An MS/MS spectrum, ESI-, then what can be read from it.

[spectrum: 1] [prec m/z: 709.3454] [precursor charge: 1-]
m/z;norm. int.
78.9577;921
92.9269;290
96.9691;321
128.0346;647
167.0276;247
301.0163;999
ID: Formula candidates: C27H58N4O13PS- 0.25. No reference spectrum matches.

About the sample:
Organism listed for the study: Rattus norvegicus
Acquired on: Thermo Q Exactive HF-X Orbitrap
Method: negative ion mode, reversed phase HSS T3
Sample: chromatography: Reversed phase; ACQUITY UPLC HSS T3 (100 x 2.1mm,1.8um); material: Rat H9C2 cell line
Data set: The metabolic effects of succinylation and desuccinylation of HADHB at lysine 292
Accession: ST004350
